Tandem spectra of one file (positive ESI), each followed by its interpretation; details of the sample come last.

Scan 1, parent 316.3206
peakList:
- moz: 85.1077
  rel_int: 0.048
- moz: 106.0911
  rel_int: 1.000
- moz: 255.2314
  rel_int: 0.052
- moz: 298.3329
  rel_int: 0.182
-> Ion formula probably C19H42NO2+. Elutes at 18.6 min.

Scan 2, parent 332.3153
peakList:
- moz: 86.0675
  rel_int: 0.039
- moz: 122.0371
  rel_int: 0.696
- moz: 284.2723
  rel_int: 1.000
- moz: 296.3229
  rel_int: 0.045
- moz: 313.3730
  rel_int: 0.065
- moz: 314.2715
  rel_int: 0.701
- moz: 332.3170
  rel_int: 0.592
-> Composition C19H42NO3+; not identified further. This scan alone may not settle the call. Elutes at 18.6 min.

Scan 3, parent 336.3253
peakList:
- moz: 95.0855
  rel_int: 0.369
  ann: "C7H11+"
- moz: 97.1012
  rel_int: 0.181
  ann: "C7H13+"
- moz: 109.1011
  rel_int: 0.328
  ann: "C8H13+"
- moz: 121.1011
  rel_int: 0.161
  ann: "C9H13+"
- moz: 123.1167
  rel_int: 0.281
  ann: "C9H15+"
- moz: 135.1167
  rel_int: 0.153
  ann: "C10H15+"
- moz: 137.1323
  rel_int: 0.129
  ann: "C10H17+"
- moz: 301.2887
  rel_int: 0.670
  ann: "C22H37+ loss of H2O + NH3"
- moz: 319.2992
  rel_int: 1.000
  ann: "C22H39O+ loss of NH3"
- moz: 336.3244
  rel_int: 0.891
  ann: "C22H42NO+ precursor"
-> A weak lead: FA 22:2 amide, C22H41NO, [M+H]+. Estimated probability 0.81. Elutes at 18.7 min.

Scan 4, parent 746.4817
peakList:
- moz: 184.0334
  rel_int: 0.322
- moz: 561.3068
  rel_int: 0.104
  ann: "C31H45O9+"
- moz: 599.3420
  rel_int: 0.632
  ann: "C34H49NO8+•"
- moz: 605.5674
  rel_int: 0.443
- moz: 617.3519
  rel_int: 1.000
  ann: "C34H51NO9+•"
- moz: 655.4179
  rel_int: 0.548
  ann: "C39H59O8+ loss of C3H9NO2"
- moz: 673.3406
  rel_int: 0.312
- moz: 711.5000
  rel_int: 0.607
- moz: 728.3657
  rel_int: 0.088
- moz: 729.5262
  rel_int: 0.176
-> [M+H]+ of C42H67NO10; a weak lead is Spinosyn D, CCC1CCCC(OC2CCC(N(C)C)C(C)O2)C(C)C(=O)C2=CC3C(C=C(C)C4CC(OC5OC(C)C(OC)C(OC)C5OC)CC43)C2CC(=O)O1 or something close to it. Estimated probability 0.56. Elutes at 18.7 min.

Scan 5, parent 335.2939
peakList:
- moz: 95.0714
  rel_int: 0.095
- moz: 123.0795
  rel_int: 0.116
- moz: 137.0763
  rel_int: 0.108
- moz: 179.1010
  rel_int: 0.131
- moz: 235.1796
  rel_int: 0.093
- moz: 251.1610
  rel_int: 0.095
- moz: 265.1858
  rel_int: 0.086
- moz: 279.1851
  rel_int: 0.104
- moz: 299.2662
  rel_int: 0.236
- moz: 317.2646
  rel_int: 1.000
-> Composition C22H39O2+; not identified further. This scan alone may not settle the call. Some main peaks are unassigned, so the spectrum may be mixed. Elutes at 18.7 min.

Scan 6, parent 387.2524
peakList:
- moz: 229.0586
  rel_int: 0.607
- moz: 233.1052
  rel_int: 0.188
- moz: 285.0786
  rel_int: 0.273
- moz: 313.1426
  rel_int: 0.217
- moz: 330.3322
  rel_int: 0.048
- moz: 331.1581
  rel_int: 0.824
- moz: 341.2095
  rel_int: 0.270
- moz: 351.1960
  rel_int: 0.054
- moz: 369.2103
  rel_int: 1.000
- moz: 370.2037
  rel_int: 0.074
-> Ion formula probably C24H35O4+. This scan alone may not settle the call. Some main peaks are unassigned, so the spectrum may be mixed. Elutes at 18.8 min.

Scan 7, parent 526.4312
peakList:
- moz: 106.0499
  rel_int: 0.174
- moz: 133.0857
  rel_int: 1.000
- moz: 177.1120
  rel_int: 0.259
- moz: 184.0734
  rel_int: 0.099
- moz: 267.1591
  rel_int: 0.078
  ann: "C15H23O4+"
- moz: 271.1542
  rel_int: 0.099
  ann: "C14H23O5+"
- moz: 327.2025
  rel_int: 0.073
  ann: "C14H31O8+"
- moz: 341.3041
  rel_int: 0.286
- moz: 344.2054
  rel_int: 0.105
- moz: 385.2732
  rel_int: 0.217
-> Ion C27H60NO8+, likely [M+NH4]+ of C27H56O8; structure open. Likely class: Organooxygen compounds. This scan alone may not settle the call. Estimated probability 0.84. Elutes at 18.9 min.
Ranked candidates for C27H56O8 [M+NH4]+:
  CCCCCCCCCCCCCOCCOCCOCCOCCOCCOCCOCCO 0.19
  CC(C)CCCCCCCCCCOCCOCCOCCOCCOCCOCCOCCO 0.12
  something else 0.69

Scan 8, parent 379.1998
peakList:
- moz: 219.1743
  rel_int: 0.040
  ann: "C15H23O+"
- moz: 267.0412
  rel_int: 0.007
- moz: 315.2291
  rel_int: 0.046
  ann: "C19H32NaO2+ loss of CHClO"
- moz: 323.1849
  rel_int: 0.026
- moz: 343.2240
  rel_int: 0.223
  ann: "C20H32NaO3+ loss of HCl"
- moz: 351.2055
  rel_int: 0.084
  ann: "C19H33ClNaO2+ loss of CO"
- moz: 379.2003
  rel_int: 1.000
  ann: "C20H33ClNaO3+ precursor"
-> Ion formula probably C20H33ClNaO3+. Estimated probability 0.57. Elutes at 19.0 min.

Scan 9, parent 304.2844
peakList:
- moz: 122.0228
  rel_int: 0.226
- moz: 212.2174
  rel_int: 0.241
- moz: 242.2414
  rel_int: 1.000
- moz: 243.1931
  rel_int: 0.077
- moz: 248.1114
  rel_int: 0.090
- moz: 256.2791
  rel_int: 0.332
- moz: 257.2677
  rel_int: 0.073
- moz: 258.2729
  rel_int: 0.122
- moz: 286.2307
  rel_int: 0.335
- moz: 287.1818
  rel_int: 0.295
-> Ion formula probably C17H38NO3+. This scan alone may not settle the call. Some main peaks are unassigned, so the spectrum may be mixed. Elutes at 19.0 min.

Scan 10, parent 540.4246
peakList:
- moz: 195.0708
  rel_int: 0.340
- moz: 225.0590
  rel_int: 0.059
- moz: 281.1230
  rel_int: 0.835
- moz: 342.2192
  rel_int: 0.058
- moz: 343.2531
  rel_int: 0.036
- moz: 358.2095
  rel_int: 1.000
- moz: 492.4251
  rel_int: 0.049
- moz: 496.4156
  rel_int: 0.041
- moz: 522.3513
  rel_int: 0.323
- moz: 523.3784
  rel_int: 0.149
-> Composition C31H58NO6+; not identified further. This scan alone may not settle the call. Some main peaks are unassigned, so the spectrum may be mixed. Elutes at 19.1 min.

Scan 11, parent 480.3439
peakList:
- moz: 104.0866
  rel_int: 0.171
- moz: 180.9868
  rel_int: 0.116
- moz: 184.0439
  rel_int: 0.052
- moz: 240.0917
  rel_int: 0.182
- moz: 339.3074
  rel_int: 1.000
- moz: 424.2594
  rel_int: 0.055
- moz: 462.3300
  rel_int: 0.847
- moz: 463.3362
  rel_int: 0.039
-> Composition C24H51NO6P+; not identified further. This scan alone may not settle the call. Elutes at 19.2 min.

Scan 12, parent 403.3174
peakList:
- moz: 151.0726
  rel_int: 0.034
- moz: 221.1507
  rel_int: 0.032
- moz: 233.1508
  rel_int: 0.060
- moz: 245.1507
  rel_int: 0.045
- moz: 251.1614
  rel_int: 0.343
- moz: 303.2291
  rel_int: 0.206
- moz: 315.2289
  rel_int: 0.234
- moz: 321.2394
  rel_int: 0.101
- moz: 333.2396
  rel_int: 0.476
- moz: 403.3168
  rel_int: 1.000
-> Formula candidates: C24H44NaO3+ (score 0.08, explains 95%). Elutes at 19.3 min.

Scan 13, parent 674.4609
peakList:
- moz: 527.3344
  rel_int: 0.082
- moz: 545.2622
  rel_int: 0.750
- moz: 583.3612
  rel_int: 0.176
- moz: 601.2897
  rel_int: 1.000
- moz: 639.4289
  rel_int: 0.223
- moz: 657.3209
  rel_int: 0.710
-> Ion formula probably C39H64NO8+. This scan alone may not settle the call. Some main peaks are unassigned, so the spectrum may be mixed. Elutes at 19.3 min.

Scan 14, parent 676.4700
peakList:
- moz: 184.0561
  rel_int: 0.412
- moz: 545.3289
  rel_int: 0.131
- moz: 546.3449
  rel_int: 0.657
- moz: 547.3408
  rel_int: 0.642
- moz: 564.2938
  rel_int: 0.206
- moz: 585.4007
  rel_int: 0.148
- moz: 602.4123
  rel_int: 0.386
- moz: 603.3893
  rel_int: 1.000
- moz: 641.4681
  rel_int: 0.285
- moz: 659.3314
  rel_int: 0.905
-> Ion formula probably C39H64NO8+. What was isolated is the M+2 isotope of that ion. Elutes at 19.3 min.

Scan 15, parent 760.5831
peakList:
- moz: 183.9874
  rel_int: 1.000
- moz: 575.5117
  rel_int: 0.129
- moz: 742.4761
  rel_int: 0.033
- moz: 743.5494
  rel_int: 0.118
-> Composition C42H83NO8P+; not identified further. This scan alone may not settle the call. Elutes at 19.3 min.

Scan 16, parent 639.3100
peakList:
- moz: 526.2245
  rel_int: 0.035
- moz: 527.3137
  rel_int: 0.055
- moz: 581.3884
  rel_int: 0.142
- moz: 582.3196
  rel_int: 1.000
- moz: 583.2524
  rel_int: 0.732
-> Unknown. Elutes at 19.4 min.

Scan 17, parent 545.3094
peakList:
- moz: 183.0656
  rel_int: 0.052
  ann: "C9H11O4+"
- moz: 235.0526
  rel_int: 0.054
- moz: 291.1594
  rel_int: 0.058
  ann: "C17H23O4+"
- moz: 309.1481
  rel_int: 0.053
  ann: "C20H21O3+"
- moz: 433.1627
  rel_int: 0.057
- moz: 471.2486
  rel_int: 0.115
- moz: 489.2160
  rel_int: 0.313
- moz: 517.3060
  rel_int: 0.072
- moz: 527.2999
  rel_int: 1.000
  ann: "C31H43O7+ loss of H2O"
- moz: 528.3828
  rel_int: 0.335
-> Ion formula probably C31H45O8+. Another ion of the same compound would help confirm this. Estimated probability 0.57. Elutes at 19.4 min.

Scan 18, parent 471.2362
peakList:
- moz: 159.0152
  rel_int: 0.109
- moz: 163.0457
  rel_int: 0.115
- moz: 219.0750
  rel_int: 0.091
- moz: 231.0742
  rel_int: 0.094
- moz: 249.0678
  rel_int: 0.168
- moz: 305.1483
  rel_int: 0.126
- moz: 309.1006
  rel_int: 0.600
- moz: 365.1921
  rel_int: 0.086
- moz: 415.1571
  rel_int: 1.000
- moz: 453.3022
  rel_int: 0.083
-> Composition C27H35O7+; not identified further. This scan alone may not settle the call. Some main peaks are unassigned, so the spectrum may be mixed. Elutes at 19.4 min.

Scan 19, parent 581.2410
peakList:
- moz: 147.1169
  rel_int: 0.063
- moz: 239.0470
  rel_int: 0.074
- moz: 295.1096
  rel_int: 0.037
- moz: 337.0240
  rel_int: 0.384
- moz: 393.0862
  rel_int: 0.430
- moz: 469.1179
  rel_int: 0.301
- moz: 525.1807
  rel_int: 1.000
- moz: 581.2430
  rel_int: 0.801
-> Precursor loses C4H8 to 525.1807. Small ions: 147.1169 C11H15+. Elutes at 19.4 min.

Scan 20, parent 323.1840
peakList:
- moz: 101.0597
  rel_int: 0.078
  ann: "C5H9O2+"
- moz: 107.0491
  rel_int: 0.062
  ann: "C7H7O+"
- moz: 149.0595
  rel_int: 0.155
  ann: "C9H9O2+"
- moz: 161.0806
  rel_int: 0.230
  ann: "C7H13O4+"
- moz: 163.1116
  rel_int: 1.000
  ann: "C11H15O+"
- moz: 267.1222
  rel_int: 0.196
  ann: "C14H19O5+ loss of C4H8"
- moz: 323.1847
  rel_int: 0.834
  ann: "C18H27O5+ precursor"
-> Ion formula probably C18H27O5+. Estimated probability 0.60. Elutes at 19.5 min.
Ranked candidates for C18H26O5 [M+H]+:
  CC(C)(C)c1cc(CCC(=O)OCC2(CO)COC2)ccc1O (in silico) 0.14
  something else 0.86

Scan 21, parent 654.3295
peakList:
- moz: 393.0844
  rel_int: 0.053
  ann: "C15H23O8P2+"
- moz: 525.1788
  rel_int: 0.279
  ann: "C25H35O8P2+"
- moz: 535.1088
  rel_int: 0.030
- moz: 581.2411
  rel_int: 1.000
  ann: "C29H43O8P2+ loss of C4H11N"
- moz: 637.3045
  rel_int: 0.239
  ann: "C33H51O8P2+ loss of NH3"
-> Ion formula probably C33H54NO8P2+. Estimated probability 0.58. Elutes at 19.5 min.
Ranked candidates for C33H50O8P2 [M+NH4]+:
  CC(C)(C)c1ccc(OP2(=O)OCC3(CO2)COP(=O)(Oc2ccc(C(C)(C)C)cc2C(C)(C)C)OC3)c(C(C)(C)C)c1 0.33
  something else 0.67

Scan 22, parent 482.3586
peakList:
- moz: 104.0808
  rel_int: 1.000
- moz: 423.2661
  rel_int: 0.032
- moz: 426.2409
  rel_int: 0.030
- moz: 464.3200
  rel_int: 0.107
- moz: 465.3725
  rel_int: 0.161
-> Composition C24H53NO6P+; not identified further. This scan alone may not settle the call. Some main peaks are unassigned, so the spectrum may be mixed. Elutes at 19.5 min.

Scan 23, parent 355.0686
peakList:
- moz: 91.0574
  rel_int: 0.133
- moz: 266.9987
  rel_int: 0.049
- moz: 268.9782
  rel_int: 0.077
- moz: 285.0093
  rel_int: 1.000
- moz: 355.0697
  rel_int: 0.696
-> Reads as siloxane background ion. Estimated probability 0.95. Elutes at 19.6 min.

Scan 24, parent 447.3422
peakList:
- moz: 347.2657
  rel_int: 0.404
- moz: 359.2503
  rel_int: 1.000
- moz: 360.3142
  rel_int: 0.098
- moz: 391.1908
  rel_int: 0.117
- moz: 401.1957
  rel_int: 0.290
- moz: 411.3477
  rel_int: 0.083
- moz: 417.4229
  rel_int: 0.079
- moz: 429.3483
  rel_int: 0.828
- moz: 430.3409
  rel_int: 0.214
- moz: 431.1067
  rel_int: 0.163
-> Ion formula probably C26H48NaO4+. This scan alone may not settle the call. Some main peaks are unassigned, so the spectrum may be mixed. Elutes at 19.7 min.

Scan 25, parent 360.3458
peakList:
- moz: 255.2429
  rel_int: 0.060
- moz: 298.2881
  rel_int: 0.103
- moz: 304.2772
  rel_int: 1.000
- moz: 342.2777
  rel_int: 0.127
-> Ion formula probably C21H46NO3+. This scan alone may not settle the call. Some main peaks are unassigned, so the spectrum may be mixed. Elutes at 19.7 min.

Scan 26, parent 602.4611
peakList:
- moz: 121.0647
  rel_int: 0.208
  ann: "C8H9O+"
- moz: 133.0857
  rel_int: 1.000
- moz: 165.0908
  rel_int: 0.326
  ann: "C10H13O2+"
- moz: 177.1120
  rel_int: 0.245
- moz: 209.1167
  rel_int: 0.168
  ann: "C12H17O3+"
- moz: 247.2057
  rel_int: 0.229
  ann: "C17H27O+"
- moz: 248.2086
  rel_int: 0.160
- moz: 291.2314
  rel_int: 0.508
  ann: "C19H31O2+"
- moz: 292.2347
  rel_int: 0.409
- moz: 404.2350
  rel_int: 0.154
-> Ion C33H64NO8+, likely [M+NH4]+ of C33H60O8; structure open. Likely class: Phenol ethers. Estimated probability 0.89. Elutes at 19.7 min.

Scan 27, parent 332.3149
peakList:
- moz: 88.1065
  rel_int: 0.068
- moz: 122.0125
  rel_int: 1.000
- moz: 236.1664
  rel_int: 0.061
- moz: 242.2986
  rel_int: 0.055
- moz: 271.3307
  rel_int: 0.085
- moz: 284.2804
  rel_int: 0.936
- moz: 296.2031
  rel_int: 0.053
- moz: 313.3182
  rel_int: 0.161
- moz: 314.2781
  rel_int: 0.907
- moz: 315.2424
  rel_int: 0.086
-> Ion formula probably C19H42NO3+. This scan alone may not settle the call. Some main peaks are unassigned, so the spectrum may be mixed. Elutes at 19.7 min.

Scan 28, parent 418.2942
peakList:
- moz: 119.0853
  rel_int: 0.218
  ann: "C9H11+"
- moz: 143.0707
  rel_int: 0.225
  ann: "C7H11O3+"
- moz: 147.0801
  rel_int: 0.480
  ann: "C10H11O+"
- moz: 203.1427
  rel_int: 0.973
  ann: "C14H19O+"
- moz: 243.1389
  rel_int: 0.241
  ann: "C16H19O2+"
- moz: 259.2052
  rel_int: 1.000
  ann: "C18H27O+"
- moz: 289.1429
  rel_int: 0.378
  ann: "C17H21O4+"
- moz: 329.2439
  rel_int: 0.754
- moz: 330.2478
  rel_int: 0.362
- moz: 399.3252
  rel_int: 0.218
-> Ion formula probably C25H40NO4+. This scan alone may not settle the call. Estimated probability 0.83. Elutes at 19.7 min.

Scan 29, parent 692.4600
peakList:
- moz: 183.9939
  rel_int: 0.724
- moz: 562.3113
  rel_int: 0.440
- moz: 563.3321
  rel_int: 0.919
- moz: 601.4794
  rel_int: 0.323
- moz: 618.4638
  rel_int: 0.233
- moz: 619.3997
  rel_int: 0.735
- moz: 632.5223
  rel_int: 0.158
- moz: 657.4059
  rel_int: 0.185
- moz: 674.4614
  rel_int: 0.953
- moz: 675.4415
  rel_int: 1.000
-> Ion formula probably C41H62N3O6+. This scan alone may not settle the call. Elutes at 19.8 min.

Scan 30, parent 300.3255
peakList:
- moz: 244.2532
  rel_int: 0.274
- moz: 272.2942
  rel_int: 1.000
  ann: "C17H38NO+ loss of C2H4"
- moz: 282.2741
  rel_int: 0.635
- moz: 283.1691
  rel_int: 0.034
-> Ion formula probably C19H42NO+. Estimated probability 0.74. Elutes at 19.8 min.

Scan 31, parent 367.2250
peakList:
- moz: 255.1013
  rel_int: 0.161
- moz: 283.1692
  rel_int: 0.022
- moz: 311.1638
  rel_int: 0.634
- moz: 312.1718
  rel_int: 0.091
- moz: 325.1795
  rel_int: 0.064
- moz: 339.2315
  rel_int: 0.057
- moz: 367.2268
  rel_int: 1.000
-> Formula candidates: C24H31O3+ (score 0.89, explains 93%). Under C24H31O3+: main product ions: 339.2315 C23H31O2+, 325.1795 C21H25O3+, 311.1638 C20H23O3+, 255.1013 C16H15O3+. Precursor loses C3H6 to 325.1795, C4H8 to 311.1638. Elutes at 19.9 min.

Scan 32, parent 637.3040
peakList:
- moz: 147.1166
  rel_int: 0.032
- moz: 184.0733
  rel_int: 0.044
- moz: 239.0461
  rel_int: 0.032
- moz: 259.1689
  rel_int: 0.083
  ann: "C17H23O2+"
- moz: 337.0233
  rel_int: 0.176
  ann: "C11H15O8P2+"
- moz: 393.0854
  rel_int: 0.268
  ann: "C15H23O8P2+"
- moz: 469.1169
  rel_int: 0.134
  ann: "C21H27O8P2+"
- moz: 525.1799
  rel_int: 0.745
  ann: "C25H35O8P2+"
- moz: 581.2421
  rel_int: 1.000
  ann: "C29H43O8P2+ loss of C4H8"
- moz: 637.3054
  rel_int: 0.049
  ann: "C33H51O8P2+ precursor"
-> Tentatively CC(C)(C)c1ccc(OP2(=O)OCC3(CO2)COP(=O)(Oc2ccc(C(C)(C)C)cc2C(C)(C)C)OC3)c(C(C)(C)C)c1 (C33H50O8P2, [M+H]+). This scan alone may not settle the call. Estimated probability 0.60. Elutes at 20.0 min.
Ranked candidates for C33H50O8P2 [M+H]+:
  CC(C)(C)c1ccc(OP2(=O)OCC3(CO2)COP(=O)(Oc2ccc(C(C)(C)C)cc2C(C)(C)C)OC3)c(C(C)(C)C)c1 0.60
  something else 0.40

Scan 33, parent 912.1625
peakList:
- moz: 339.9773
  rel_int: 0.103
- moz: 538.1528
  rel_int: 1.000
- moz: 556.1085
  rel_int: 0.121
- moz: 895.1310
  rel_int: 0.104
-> Tentatively 3-Hydroxy-3-methylglutaryl-CoA, CC(O)(CC(=O)O)CC(=O)SCCNC(=O)CCNC(=O)C(O)C(C)(C)COP(=O)(O)OP(=O)(O)OCC1OC(n2cnc3c(N)ncnc32)C(O)C1OP(=O)(O)O (C27H44N7O20P3S, [M+H]+). Likely class: Fatty Acyls. This scan alone may not settle the call. Estimated probability 0.53. Elutes at 20.0 min.
Ranked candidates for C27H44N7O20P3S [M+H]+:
  3-Hydroxy-3-methylglutaryl-CoA, CC(O)(CC(=O)O)CC(=O)SCCNC(=O)CCNC(=O)C(O)C(C)(C)COP(=O)(O)OP(=O)(O)OCC1OC(n2cnc3c(N)ncnc32)C(O)C1OP(=O)(O)O 0.53
  3-Hydroxyadipyl-CoA, CC(C)(COP(=O)(O)OP(=O)(O)OCC1OC(n2cnc3c(N)ncnc32)C(O)C1OP(=O)(O)O)C(O)C(=O)NCCC(=O)NCCSC(=O)CC(O)CCC(=O)O 0.06
  something else 0.41

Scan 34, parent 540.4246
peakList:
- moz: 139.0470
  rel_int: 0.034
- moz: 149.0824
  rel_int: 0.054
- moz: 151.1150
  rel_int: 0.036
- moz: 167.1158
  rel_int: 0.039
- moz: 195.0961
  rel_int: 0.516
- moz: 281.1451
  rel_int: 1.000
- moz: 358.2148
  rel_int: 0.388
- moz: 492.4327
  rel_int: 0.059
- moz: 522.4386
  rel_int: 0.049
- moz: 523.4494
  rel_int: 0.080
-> Ion formula probably C31H58NO6+. This scan alone may not settle the call. Some main peaks are unassigned, so the spectrum may be mixed. Elutes at 20.1 min.

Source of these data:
Organism: Homo sapiens
Acquired on: LTQ Orbitrap Velos
Preparation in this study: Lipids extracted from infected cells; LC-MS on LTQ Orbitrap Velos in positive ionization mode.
This injection: treatment: icSARS-CoV infection; dose: MOI 5; material: cells; strain: 2B4; time: 36 h post-infection; method: lipidomics, positive ionization, LTQ Orbitrap Velos
Study: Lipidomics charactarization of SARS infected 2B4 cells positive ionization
